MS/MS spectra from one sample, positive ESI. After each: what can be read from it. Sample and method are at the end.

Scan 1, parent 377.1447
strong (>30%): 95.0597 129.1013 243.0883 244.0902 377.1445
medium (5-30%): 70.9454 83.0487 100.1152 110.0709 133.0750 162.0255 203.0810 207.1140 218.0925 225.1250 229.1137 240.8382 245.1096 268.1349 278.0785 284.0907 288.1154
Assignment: Tentatively Riboflavin, Cc1cc2nc3c(=O)[nH]c(=O)nc-3n(CC(O)C(O)C(O)CO)c2cc1C (C17H20N4O6, [M+H]+). It comes off at 3.2 min.
Peaks:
83.0487 C5H7O+
95.0597 C5H7N2+
110.0709 C5H8N3+
129.1013 C6H13N2O+
133.0750 C8H9N2+
203.0810 C11H11N2O2+
218.0925 C11H12N3O2+
284.0907 C16H14NO4+ (CH7N3O2 lost)
377.1445 C17H21N4O6+ precursor
Chance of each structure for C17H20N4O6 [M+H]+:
Riboflavin, Cc1cc2nc3c(=O)[nH]c(=O)nc-3n(CC(O)C(O)C(O)CO)c2cc1C: 0.57
other: 0.43

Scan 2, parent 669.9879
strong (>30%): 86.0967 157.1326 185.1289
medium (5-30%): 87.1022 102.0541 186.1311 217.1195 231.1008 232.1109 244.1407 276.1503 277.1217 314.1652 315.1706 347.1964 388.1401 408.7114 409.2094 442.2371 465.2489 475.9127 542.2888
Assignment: Low-mass fragments fit 102.0541 C4H8NO2+, 86.0967 C5H12N+. It comes off at 3.6 min.

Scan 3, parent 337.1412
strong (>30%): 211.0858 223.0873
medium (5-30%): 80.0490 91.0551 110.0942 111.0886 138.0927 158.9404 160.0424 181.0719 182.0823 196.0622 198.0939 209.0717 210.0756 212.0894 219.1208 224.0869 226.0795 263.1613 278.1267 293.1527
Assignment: Low-mass fragments fit 91.0551 C7H7+, 80.0490 C5H6N+. It comes off at 4.1 min.

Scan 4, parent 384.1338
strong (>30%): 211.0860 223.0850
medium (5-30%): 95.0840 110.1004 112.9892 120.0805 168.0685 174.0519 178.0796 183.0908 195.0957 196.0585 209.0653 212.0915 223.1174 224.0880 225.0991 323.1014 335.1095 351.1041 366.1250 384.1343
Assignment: Low-mass fragments fit 120.0805 C8H10N+. It comes off at 4.1 min.

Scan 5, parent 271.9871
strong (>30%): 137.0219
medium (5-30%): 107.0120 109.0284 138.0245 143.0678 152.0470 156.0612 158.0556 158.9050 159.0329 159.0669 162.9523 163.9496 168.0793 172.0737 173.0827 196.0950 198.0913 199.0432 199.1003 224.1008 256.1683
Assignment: Tentative composition C11H8Cl2NO3+. Class: Organooxygen compounds. It comes off at 4.7 min.
Peaks:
109.0284 C6H5O2+
137.0219 C7H5O3+

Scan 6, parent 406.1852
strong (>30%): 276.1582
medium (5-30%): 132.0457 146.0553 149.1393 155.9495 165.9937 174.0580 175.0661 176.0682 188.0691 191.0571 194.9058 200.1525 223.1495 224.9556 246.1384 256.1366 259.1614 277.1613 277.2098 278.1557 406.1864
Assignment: Tentative composition C21H28NO7+. It comes off at 5.1 min.
Peaks:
188.0691 C11H10NO2+
256.1366 C9H22NO7+
276.1582 C16H22NO3+
406.1864 C21H28NO7+ precursor

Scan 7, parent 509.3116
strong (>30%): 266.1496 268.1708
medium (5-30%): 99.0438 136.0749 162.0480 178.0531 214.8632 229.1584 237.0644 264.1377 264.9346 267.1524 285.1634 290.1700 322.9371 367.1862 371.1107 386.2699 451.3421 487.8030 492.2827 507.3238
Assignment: Tentative composition C32H42N2NaO2+. This ion alone may not settle the call. It comes off at 5.4 min.
Peaks:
99.0438 C5H7O2+
136.0749 C8H10NO+
229.1584 C16H21O+
264.1377 C18H18NO+
266.1496 C16H21NNaO+
268.1708 C18H22NO+
285.1634 C22H21+
492.2827 C32H39NNaO2+ (NH3 lost)

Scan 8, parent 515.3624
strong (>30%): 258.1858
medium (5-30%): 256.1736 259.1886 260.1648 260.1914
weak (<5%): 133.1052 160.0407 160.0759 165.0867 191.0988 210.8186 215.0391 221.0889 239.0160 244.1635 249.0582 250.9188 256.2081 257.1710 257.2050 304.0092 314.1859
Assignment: Tentative composition C34H47N2O2+. This ion alone may not settle the call. It comes off at 5.7 min.
Peaks:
258.1858 C17H24NO+
260.1648 C16H22NO2+

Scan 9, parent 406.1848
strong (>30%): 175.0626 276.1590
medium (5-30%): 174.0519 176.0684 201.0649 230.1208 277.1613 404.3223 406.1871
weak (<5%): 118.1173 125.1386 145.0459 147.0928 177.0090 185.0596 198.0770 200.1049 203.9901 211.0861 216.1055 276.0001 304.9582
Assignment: Tentative composition C21H28NO7+. This scan alone may not settle the call. It comes off at 5.9 min.
Peaks:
185.0596 C12H9O2+
198.0770 C9H12NO4+
200.1049 C13H14NO+
276.1590 C16H22NO3+
406.1871 C21H28NO7+ precursor

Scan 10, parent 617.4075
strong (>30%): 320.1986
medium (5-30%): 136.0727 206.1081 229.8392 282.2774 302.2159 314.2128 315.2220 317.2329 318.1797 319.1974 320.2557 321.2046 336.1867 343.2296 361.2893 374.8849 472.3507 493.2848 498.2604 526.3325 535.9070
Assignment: Tentative composition C40H54N2NaO2+. This ion alone may not settle the call. It comes off at 6.6 min.
Peaks:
136.0727 C6H11NNaO+
282.2774 C18H36NO+
314.2128 C20H28NO2+
318.1797 C20H25NNaO+
361.2893 C27H37+
472.3507 C31H47NNaO+

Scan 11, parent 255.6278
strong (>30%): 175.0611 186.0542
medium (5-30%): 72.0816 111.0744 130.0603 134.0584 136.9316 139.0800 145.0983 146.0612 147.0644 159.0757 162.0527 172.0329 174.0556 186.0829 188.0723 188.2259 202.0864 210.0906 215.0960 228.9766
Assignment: Not annotated. It comes off at 6.7 min.

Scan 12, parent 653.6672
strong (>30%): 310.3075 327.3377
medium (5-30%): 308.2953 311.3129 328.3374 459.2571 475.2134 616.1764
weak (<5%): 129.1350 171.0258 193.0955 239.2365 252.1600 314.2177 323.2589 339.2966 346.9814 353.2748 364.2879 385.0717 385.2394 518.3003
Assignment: Tentative composition C40H85N4O2+. This scan alone may not settle the call. It comes off at 6.8 min.
Peaks:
308.2953 C20H38NO+
310.3075 C20H40NO+
327.3377 C20H43N2O+

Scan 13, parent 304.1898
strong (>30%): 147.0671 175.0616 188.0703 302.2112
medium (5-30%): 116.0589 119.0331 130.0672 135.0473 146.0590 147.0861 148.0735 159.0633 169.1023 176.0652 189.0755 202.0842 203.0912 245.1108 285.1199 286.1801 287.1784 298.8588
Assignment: The ion is C18H26NO3+. It comes off at 7.5 min.
Peaks:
146.0590 C9H8NO+
188.0703 C11H10NO2+
202.0842 C12H12NO2+
286.1801 C18H24NO2+ (H2O lost)

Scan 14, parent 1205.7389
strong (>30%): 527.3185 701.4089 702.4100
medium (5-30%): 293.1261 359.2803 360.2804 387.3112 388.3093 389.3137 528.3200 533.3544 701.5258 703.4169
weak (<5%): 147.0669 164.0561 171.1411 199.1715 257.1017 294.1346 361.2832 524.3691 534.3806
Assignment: Tentative composition C54H101N12O18+. It comes off at 7.5 min.
Peaks:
147.0669 C7H7N4+
360.2804 C14H34N9O2+

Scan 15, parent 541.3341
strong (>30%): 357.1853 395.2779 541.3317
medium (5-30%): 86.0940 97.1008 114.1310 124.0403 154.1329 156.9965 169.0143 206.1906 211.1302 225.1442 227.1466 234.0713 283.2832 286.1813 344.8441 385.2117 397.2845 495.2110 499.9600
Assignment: Neutral losses: C6H10O4 to 395.2779. Low-mass fragments fit 97.1008 C7H13+. It comes off at 7.7 min.

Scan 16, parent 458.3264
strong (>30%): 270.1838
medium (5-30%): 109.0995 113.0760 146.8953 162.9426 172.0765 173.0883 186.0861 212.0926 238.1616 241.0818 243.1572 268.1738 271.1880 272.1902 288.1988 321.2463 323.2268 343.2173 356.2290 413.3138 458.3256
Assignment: Tentative composition C28H44NO4+. It comes off at 7.7 min.
Peaks:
109.0995 C8H13+
172.0765 C11H10NO+
212.0926 C10H14NO4+
243.1572 C13H23O4+
270.1838 C18H24NO+
458.3256 C28H44NO4+ precursor

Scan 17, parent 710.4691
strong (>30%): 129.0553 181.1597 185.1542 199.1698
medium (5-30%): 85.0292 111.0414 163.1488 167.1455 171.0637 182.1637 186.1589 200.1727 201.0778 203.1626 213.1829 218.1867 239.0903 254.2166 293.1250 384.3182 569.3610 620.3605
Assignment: Low-mass fragments fit 163.1488 C12H19+, 85.0292 C4H5O2+. It comes off at 7.9 min.

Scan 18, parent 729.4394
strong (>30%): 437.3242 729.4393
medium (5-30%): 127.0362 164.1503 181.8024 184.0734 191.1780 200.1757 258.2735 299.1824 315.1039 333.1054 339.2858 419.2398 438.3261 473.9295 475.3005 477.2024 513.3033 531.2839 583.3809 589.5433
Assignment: Neutral losses: C6H10O4 to 583.3809. It comes off at 8.3 min.

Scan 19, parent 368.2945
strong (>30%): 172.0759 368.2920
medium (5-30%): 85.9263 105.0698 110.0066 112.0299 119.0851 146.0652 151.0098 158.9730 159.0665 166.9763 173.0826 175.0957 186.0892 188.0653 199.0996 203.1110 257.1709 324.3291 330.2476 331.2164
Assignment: Tentative composition C25H38NO+. It comes off at 8.4 min.

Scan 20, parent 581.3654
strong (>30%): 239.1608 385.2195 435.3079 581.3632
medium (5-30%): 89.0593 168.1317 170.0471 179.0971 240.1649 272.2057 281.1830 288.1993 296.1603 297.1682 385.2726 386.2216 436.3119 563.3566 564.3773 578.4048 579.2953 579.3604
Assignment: Neutral losses: H2O to 563.3566, C6H10O4 to 435.3079. Low-mass fragments fit 89.0593 C4H9O2+. It comes off at 8.5 min.

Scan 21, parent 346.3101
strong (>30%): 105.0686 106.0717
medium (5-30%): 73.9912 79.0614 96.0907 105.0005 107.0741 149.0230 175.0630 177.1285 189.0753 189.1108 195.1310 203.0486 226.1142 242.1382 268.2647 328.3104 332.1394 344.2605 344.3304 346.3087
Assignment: Tentative composition C23H40NO+. It comes off at 9.1 min.
Peaks:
105.0686 C8H9+
268.2647 C17H34NO+ (C6H6 lost)
346.3087 C23H40NO+ precursor

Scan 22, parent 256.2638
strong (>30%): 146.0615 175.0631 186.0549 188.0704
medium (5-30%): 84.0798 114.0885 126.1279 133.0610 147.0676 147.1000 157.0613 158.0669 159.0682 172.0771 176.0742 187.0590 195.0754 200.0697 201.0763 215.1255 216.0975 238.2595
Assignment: Low-mass fragments fit 126.1279 C8H16N+, 84.0798 C5H10N+. It comes off at 9.3 min.

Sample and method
Study organism: Homo sapiens
Mass spectrometer: maXis
Preparation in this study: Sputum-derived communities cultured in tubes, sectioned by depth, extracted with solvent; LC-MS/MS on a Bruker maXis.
Sample: treatment: untreated; material: sputum culture section
Dataset: 3D WinCF Tubes
